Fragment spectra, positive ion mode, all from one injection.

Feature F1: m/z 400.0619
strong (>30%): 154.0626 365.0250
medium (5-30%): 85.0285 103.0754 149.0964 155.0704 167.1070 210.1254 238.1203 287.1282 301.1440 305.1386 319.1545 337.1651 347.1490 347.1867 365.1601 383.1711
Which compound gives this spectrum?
Losses from the precursor: H2O + NH3 to 365.0250. Small ions: 167.1070 C10H15O2+, 155.0704 C8H11O3+, 149.0964 C10H13O+, 103.0754 C5H11O2+, 85.0285 C4H5O2+. Formula candidates: C17H19ClNO6S+ 0.16. tR 359 s.

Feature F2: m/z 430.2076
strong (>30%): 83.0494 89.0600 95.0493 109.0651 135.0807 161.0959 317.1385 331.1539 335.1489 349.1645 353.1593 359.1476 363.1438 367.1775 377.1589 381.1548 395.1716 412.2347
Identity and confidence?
Ion formula probably C20H32NO9+. (p = 0.86). tR 355 s.
Peak assignments: m/z 395.1716 C20H27O8+ (H2O + NH3 lost); m/z 381.1548 C19H25O8+ (CH7NO lost); m/z 377.1589 C20H25O7+ (2 H2O + NH3 lost); m/z 363.1438 C19H23O7+ (CH9NO2 lost); m/z 353.1593 C18H25O7+ (C2H7NO2 lost); m/z 349.1645 C19H25O6+ (CH7NO3 lost); m/z 335.1489 C18H23O6+ (C2H9NO3 lost); m/z 331.1539 C19H23O5+ (CH9NO4 lost); m/z 317.1385 C18H21O5+; m/z 161.0959 C11H13O+; m/z 135.0807 C9H11O+; m/z 109.0651 C7H9O+; m/z 95.0493 C6H7O+; m/z 89.0600 C4H9O2+; m/z 83.0494 C5H7O+

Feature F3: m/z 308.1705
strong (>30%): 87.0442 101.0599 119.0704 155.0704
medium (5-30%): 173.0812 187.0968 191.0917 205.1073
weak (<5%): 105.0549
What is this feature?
Tentatively COC(=O)CC(C)OC(=O)CC(C)OC(=O)CC(C)O (C13H22O7, [M+NH4]+). (p = 0.51). tR 368 s.
Structure candidates for C13H22O7 [M+NH4]+, most likely first: COC(=O)CC(C)OC(=O)CC(C)OC(=O)CC(C)O (0.51); other (0.49)
Peak assignments: m/z 205.1073 C9H17O5+; m/z 191.0917 C8H15O5+; m/z 187.0968 C9H15O4+; m/z 173.0812 C8H13O4+; m/z 155.0704 C8H11O3+; m/z 119.0704 C5H11O3+; m/z 105.0549 C4H9O3+; m/z 101.0599 C5H9O2+; m/z 87.0442 C4H7O2+

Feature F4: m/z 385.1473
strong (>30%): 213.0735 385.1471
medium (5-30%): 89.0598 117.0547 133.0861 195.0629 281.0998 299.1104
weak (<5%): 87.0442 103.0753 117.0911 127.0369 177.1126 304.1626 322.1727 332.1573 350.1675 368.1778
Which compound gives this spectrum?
Tentatively CC(O)CC(=O)OC(C)CC(=O)OC(C)CC(=O)OC(C)CC(=O)O (C16H26O9, [M+Na]+). (p = 0.54). tR 364 s.
Structure candidates for C16H26O9 [M+Na]+, most likely first: CC(O)CC(=O)OC(C)CC(=O)OC(C)CC(=O)OC(C)CC(=O)O (0.54); other (0.46)
Peak assignments: m/z 385.1471 C16H26NaO9+ precursor; m/z 299.1104 C12H20NaO7+ (C4H6O2 lost); m/z 281.0998 C12H18NaO6+; m/z 213.0735 C8H14NaO5+; m/z 195.0629 C8H12NaO4+; m/z 177.1126 C8H17O4+; m/z 133.0861 C6H13O3+; m/z 127.0369 C4H8NaO3+; m/z 117.0911 C6H13O2+; m/z 117.0547 C5H9O3+; m/z 103.0753 C5H11O2+; m/z 89.0598 C4H9O2+; m/z 87.0442 C4H7O2+

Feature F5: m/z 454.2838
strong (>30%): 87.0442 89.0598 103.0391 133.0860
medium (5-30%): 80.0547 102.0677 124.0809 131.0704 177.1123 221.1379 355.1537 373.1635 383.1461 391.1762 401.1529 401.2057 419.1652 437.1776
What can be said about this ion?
Small ions: 133.0860 C6H13O3+, 131.0704 C6H11O3+, 103.0391 C4H7O3+, 89.0598 C4H9O2+, 87.0442 C4H7O2+. Formula candidates: C21H44NO7S+ 0.16. tR 355 s.

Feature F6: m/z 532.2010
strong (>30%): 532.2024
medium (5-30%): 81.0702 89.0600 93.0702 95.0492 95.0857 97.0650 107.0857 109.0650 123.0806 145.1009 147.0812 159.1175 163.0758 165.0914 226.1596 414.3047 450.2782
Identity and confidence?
Small ions: 165.0914 C10H13O2+, 159.1175 C12H15+, 145.1009 C11H13+, 123.0806 C8H11O+, 109.0650 C7H9O+, 107.0857 C8H11+, 97.0650 C6H9O+, 95.0857 C7H11+, 95.0492 C6H7O+, 93.0702 C7H9+, 89.0600 C4H9O2+, 81.0702 C6H9+. tR 390 s.

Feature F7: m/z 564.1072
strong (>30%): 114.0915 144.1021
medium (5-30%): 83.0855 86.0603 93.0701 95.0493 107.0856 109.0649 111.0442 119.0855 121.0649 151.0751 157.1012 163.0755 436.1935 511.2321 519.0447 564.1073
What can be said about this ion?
Small ions: 157.1012 C12H13+, 144.1021 C7H14NO2+, 121.0649 C8H9O+, 119.0855 C9H11+, 114.0915 C6H12NO+, 111.0442 C6H7O2+, 109.0649 C7H9O+, 107.0856 C8H11+, 95.0493 C6H7O+, 93.0701 C7H9+, 86.0603 C4H8NO+, 83.0855 C6H11+. tR 363 s.

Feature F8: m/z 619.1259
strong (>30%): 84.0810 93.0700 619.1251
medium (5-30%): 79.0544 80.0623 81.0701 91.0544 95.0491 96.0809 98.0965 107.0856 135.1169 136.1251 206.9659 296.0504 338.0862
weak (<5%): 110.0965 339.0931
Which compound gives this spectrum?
Small ions: 135.1169 C10H15+, 107.0856 C8H11+, 98.0965 C6H12N+, 96.0809 C6H10N+, 95.0491 C6H7O+, 93.0700 C7H9+, 91.0544 C7H7+, 84.0810 C5H10N+, 81.0701 C6H9+, 79.0544 C6H7+. tR 426 s.

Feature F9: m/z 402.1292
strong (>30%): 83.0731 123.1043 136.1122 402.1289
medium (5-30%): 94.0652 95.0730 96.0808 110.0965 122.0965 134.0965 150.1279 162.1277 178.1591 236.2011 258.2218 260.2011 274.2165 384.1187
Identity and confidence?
Losses from the precursor: H2O to 384.1187. Formula candidates: C19H20N3O7+ 0.55. If right, neutral C19H19N3O7, [M+H]+. Under C19H20N3O7+: fragment formulas: 384.1187 C19H18N3O6+, 162.1277 C11H16N+, 136.1122 C9H14N+, 134.0965 C9H12N+, 122.0965 C8H12N+, 110.0965 C7H12N+, 96.0808 C6H10N+, 94.0652 C6H8N+. tR 426 s.

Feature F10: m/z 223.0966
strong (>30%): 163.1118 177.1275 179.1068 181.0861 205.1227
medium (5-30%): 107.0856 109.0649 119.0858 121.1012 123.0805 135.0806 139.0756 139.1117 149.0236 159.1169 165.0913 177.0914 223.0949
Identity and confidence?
C12H15O4+; most likely C12H14O4 as [M+H]+. No structure assigned. (p = 0.78). tR 416 s.
Peak assignments: m/z 223.0949 C12H15O4+ precursor; m/z 181.0861 C10H13O3+ (C2H2O lost); m/z 179.1068 C11H15O2+ (CO2 lost); m/z 177.0914 C11H13O2+ (CH2O2 lost); m/z 165.0913 C10H13O2+ (C2H2O2 lost); m/z 149.0236 C8H5O3+ (C4H10O lost); m/z 139.1117 C9H15O+ (C3O3 lost); m/z 139.0756 C8H11O2+ (C4H4O2 lost); m/z 135.0806 C9H11O+ (C3H4O3 lost); m/z 123.0805 C8H11O+; m/z 121.1012 C9H13+; m/z 119.0858 C9H11+; m/z 109.0649 C7H9O+; m/z 107.0856 C8H11+

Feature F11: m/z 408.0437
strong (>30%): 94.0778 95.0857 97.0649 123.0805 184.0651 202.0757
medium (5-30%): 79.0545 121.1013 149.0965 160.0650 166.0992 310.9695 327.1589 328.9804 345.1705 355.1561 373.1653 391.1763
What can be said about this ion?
Small ions: 149.0965 C10H13O+, 123.0805 C8H11O+, 121.1013 C9H13+, 97.0649 C6H9O+, 95.0857 C7H11+, 79.0545 C6H7+. Formula candidates: C12H15N3O11P+ 0.10. tR 382 s.

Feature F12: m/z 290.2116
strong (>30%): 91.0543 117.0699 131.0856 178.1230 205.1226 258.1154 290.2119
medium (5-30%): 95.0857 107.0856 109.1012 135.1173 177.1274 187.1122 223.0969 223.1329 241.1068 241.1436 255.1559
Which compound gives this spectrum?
The ion is C18H28NO2+. (p = 1.00). tR 392 s.
Peak assignments: m/z 290.2119 C18H28NO2+ precursor; m/z 205.1226 C13H17O2+ (C5H11N lost); m/z 187.1122 C13H15O+; m/z 178.1230 C11H16NO+; m/z 177.1274 C12H17O+; m/z 135.1173 C10H15+; m/z 131.0856 C10H11+; m/z 117.0699 C9H9+; m/z 109.1012 C8H13+; m/z 107.0856 C8H11+; m/z 95.0857 C7H11+; m/z 91.0543 C7H7+

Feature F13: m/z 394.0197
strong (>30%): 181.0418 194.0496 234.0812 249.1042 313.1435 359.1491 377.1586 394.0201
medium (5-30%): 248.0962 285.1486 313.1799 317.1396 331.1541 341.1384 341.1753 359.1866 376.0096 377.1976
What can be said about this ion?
Losses from the precursor: H2O to 376.0096. tR 357 s.

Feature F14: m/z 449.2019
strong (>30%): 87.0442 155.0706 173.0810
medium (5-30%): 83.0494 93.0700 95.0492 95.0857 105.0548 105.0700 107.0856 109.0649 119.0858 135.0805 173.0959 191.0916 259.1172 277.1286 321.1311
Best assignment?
Tentatively CC(O)CC(=O)OC(C)CC(=O)OC(C)CC(=O)OC(C)CC(=O)OC(C)CC(=O)O or a related isomer (C20H32O11, [M+H]+). (p = 0.51). tR 427 s.
Structure candidates for C20H32O11 [M+H]+, most likely first: CC(O)CC(=O)OC(C)CC(=O)OC(C)CC(=O)OC(C)CC(=O)OC(C)CC(=O)O (0.31); other (0.69)
Peak assignments: m/z 277.1286 C12H21O7+; m/z 259.1172 C12H19O6+; m/z 191.0916 C8H15O5+; m/z 173.0959 C12H13O+; m/z 173.0810 C8H13O4+; m/z 155.0706 C8H11O3+; m/z 135.0805 C9H11O+; m/z 119.0858 C9H11+; m/z 109.0649 C7H9O+; m/z 107.0856 C8H11+; m/z 105.0700 C8H9+; m/z 105.0548 C4H9O3+; m/z 95.0857 C7H11+; m/z 95.0492 C6H7O+; m/z 93.0700 C7H9+; m/z 87.0442 C4H7O2+; m/z 83.0494 C5H7O+

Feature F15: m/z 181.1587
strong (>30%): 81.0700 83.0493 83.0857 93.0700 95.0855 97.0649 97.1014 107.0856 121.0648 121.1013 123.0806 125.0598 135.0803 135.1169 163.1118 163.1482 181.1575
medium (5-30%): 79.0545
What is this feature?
The ion is C12H21O+. (p = 1.00). tR 398 s.
Peak assignments: m/z 181.1575 C12H21O+ precursor; m/z 163.1482 C12H19+ (H2O lost); m/z 135.1169 C10H15+ (C2H6O lost); m/z 123.0806 C8H11O+ (C4H10 lost); m/z 121.1013 C9H13+ (C3H8O lost); m/z 107.0856 C8H11+ (C4H10O lost); m/z 97.1014 C7H13+ (C5H8O lost); m/z 97.0649 C6H9O+ (C6H12 lost); m/z 95.0855 C7H11+ (C5H10O lost); m/z 93.0700 C7H9+ (C5H12O lost); m/z 83.0857 C6H11+ (C6H10O lost); m/z 83.0493 C5H7O+ (C7H14 lost); m/z 81.0700 C6H9+; m/z 79.0545 C6H7+

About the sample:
Source given for the study: Ocean Environmental Samples
Acquired on: Q Exactive
Method: Q Exactive LC-MS
Study: 220420 PlumesBlooms EnvMetabOrbi
Keywords: Ocean
